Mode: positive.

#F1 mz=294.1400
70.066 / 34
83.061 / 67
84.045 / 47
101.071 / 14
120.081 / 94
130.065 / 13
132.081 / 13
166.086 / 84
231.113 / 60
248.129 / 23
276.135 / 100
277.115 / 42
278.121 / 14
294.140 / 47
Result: Small ions: 84.045 C4H6NO+, 83.061 C4H7N2+, 70.066 C4H8N+. Often a marker: 84.045 (glutamate or glutamine fragment), 70.066 (proline immonium); isomers are possible. No formula scored well. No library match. tR 1.0 min.

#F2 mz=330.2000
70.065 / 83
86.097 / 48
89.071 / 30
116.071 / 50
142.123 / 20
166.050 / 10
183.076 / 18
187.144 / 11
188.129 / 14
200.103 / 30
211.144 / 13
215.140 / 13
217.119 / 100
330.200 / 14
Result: Fragments: 217.119 C9H17N2O4+, 200.103 C8H14N3O3+, 116.071 C5H10NO2+, 89.071 C3H9N2O+, 86.097 C5H12N+, 70.065 C4H8N+. Tentatively Ile-Thr-Pro, CCC(C)C(N)C(=O)NC(C(=O)N1CCCC1C(=O)O)C(C)O or a related isomer (C15H27N3O5, [M+H]+). Estimated probability 0.51. tR 1.0 min.
Possible structures for C15H27N3O5 [M+H]+ (probability): 0.09 Ile-Thr-Pro, CCC(C)C(N)C(=O)NC(C(=O)N1CCCC1C(=O)O)C(C)O; 0.07 Leu-Thr-Pro, CC(C)CC(N)C(=O)NC(C(=O)N1CCCC1C(=O)O)C(C)O; 0.84 not listed

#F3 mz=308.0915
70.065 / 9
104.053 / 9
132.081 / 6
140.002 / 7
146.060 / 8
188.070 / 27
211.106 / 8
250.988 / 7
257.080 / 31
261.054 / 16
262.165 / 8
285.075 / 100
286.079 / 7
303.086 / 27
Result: Small ions: 70.065 C4H8N+. No formula scored well. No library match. tR 1.0 min.

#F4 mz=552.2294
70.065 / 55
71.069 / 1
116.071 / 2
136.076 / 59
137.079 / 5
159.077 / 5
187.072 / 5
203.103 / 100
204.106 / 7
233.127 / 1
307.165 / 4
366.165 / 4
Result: Main product ions: 203.103 C8H15N2O4+, 136.076 C8H10NO+, 70.065 C4H8N+. Tentatively CC(NC(=O)C(N)CC(=O)O)C(=O)NC(Cc1ccc(O)cc1)C(=O)N1CCCC1C(=O)NC(CO)C(=O)O or a related isomer (C24H33N5O10, [M+H]+). Estimated probability 0.52. tR 1.1 min.
Possible structures for C24H33N5O10 [M+H]+ (probability): 0.24 CC(NC(=O)C(N)CC(=O)O)C(=O)NC(Cc1ccc(O)cc1)C(=O)N1CCCC1C(=O)NC(CO)C(=O)O; 0.03 NCC(=O)NC(CCC(=O)O)C(=O)NC(Cc1ccc(O)cc1)C(=O)N1CCCC1C(=O)NC(CO)C(=O)O (in silico); 0.73 not listed

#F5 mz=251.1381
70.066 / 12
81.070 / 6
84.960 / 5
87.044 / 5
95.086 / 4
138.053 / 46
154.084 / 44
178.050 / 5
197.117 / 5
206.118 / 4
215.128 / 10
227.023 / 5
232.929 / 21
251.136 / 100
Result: Best ion formula, uncertain: C11H20N2NaO3+. This ion alone may not settle the call. Estimated probability 0.62. tR 1.1 min.

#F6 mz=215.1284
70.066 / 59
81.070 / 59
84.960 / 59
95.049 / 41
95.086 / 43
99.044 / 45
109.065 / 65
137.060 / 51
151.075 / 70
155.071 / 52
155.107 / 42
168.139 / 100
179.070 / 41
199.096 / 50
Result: Mass differences fit C2H4O2 to 155.107. Small ions: 155.071 C8H11O3+, 81.070 C6H9+, 70.066 C4H8N+. Often a marker: 70.066 (proline immonium); isomers are possible. No formula scored well. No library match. tR 1.1 min.

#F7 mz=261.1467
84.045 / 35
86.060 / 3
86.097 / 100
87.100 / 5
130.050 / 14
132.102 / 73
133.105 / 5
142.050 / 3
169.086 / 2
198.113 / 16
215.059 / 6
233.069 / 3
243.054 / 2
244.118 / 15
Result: Main product ions: 198.113 C10H16NO3+, 132.102 C6H14NO2+, 86.097 C5H12N+, 84.045 C4H6NO+. Tentatively gamma-Glutamylleucine, CC(C)CC(NC(=O)CCC(N)C(=O)O)C(=O)O or a related isomer (C11H20N2O5, [M+H]+). Estimated probability 0.66. tR 1.2 min.
Possible structures for C11H20N2O5 [M+H]+ (probability): 0.38 gamma-Glutamylleucine, CC(C)CC(NC(=O)CCC(N)C(=O)O)C(=O)O; 0.11 gamma-Glu-Ile, CCC(C)C(NC(=O)CCC(N)C(=O)O)C(=O)O; 0.03 2-[[(4S)-4-amino-4-carboxybutanoyl]amino]hexanoic acid, CCCCC(NC(=O)CCC(N)C(=O)O)C(=O)O; 0.48 not listed

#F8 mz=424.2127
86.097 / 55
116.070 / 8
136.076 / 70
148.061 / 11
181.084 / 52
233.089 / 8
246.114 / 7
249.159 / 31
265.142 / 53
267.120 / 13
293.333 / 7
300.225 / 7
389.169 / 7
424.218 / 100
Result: Small ions: 116.070 C5H10NO2+, 86.097 C5H12N+. Often a marker: 86.097 (leucine or isoleucine immonium); isomers are possible. No formula scored well. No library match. tR 1.3 min.

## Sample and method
Source: Homo sapiens
Instrument: Q Exactive
Material: oral cavity swab
Extract: ethanol-water (9:1)
Method: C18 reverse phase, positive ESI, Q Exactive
Time: day 6
